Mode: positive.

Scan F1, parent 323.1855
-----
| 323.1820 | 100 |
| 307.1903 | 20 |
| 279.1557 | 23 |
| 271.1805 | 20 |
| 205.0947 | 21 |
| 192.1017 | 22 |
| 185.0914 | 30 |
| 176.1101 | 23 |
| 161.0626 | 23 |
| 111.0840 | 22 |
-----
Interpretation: Formula: undetermined. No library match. Observed at 205 s.

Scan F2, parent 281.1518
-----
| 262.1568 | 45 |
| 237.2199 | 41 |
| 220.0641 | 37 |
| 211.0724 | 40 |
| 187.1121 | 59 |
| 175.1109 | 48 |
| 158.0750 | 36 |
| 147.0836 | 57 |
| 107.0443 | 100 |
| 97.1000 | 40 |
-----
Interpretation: Tentative composition C19H21O2+. This scan alone may not settle the call. Much of the strong signal is not assigned to this ion. Observed at 208 s.

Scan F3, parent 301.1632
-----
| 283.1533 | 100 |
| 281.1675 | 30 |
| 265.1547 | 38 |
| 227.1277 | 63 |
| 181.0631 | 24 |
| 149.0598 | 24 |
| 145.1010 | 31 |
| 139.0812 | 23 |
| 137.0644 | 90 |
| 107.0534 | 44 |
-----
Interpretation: Neutral losses: H2O to 283.1533. By mass alone: 145.1010 C11H13+. Formula: undetermined. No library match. Observed at 208 s.

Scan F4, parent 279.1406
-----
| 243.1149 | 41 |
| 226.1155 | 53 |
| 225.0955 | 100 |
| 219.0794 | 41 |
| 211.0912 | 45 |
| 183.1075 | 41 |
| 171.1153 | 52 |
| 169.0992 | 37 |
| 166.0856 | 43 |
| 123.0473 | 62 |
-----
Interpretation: Formula: undetermined. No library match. Observed at 200 s.

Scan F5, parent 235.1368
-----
| 235.1347 | 29 | C11H23O3S+ precursor
| 218.1250 | 19 |
| 217.1263 | 100 | C11H21O2S+ (H2O lost)
| 217.0880 | 9 |
| 189.1358 | 12 |
| 159.1230 | 12 |
| 153.1314 | 12 |
| 133.1026 | 20 |
| 111.0834 | 11 |
| 107.0852 | 14 | C8H11+ (C3H12O3S lost)
-----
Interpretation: Ion C11H23O3S+, likely [M+H]+ of C11H22O3S; structure open. This scan alone may not settle the call. Observed at 205 s.

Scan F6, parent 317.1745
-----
| 299.1790 | 9 |
| 299.1554 | 8 |
| 284.1449 | 7 |
| 281.1549 | 35 | C19H21O2+ (2 H2O lost)
| 187.1119 | 46 | C13H15O+ (C6H10O3 lost)
| 159.0764 | 7 |
| 149.0609 | 12 |
| 133.0648 | 8 | C9H9O+ (C10H16O3 lost)
| 107.0486 | 100 | C7H7O+
| 101.0678 | 6 |
-----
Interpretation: Ion C19H25O4+, likely [M+H]+ of C19H24O4; structure open. Observed at 209 s.

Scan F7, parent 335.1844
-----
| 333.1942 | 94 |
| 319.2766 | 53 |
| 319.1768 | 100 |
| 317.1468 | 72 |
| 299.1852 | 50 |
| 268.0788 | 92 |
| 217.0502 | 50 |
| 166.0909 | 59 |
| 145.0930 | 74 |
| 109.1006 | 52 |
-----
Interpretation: Tentative composition C19H27O5+. This scan alone may not settle the call. Observed at 204 s.

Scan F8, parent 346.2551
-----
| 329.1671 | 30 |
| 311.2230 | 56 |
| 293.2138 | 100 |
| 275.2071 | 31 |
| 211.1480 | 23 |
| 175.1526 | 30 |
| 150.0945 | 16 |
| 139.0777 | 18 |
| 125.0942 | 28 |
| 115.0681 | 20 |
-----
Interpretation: Tentative composition C18H36NO5+. This scan alone may not settle the call. Much of the strong signal is not assigned to this ion. Observed at 207 s.

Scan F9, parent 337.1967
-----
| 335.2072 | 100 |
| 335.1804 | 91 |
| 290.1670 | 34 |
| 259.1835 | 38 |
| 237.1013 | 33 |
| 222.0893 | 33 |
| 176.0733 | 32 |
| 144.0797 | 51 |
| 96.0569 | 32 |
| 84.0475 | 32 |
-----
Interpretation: Formula: undetermined. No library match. Observed at 201 s.

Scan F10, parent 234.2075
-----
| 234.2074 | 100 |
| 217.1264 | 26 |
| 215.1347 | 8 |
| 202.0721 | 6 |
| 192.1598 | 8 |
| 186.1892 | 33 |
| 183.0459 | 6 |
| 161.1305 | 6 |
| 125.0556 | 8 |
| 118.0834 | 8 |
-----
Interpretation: Ion formula C12H28NO3+; adduct and structure open. This scan alone may not settle the call. Observed at 202 s.

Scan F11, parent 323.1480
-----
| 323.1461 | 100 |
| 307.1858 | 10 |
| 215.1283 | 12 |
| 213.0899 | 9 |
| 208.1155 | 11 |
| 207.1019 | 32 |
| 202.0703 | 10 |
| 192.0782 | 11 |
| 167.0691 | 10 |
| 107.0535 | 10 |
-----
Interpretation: Tentative composition C15H24NaO6+. This spectrum alone may not be enough to confirm it. Observed at 209 s.

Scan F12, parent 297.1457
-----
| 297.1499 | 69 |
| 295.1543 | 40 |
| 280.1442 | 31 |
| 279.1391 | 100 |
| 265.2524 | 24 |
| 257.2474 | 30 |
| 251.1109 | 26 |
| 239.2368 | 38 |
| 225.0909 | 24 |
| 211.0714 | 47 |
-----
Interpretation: Ion formula C19H21O3+; adduct and structure open. This scan alone may not settle the call. Much of the strong signal is not assigned to this ion. Observed at 206 s.

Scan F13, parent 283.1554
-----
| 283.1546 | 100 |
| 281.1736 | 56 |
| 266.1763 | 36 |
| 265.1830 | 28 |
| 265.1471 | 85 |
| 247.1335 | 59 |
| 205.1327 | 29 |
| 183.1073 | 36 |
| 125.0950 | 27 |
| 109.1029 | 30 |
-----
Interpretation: Tentative composition C15H23O5+. This scan alone may not settle the call. Much of the strong signal is not assigned to this ion. Observed at 204 s.

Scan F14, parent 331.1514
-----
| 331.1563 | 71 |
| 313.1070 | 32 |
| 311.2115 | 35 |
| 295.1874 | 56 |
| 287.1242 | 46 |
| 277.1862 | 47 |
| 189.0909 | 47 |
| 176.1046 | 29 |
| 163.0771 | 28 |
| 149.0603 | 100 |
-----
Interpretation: Formula: undetermined. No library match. Observed at 209 s.

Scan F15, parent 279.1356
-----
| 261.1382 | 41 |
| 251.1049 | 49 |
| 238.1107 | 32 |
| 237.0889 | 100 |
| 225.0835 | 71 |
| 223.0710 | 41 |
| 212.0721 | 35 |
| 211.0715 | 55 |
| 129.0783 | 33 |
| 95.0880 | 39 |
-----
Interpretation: Neutral losses: C2H4 to 251.1049, C3H6 to 237.0889. Formula: undetermined. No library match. Observed at 199 s.

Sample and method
Species: Homo sapiens
Acquired on: maXis
Preparation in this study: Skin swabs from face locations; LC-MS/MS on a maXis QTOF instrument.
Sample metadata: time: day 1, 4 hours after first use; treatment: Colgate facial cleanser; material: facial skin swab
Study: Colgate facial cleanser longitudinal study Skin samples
Tags: Facial cleanser, skin, temporal
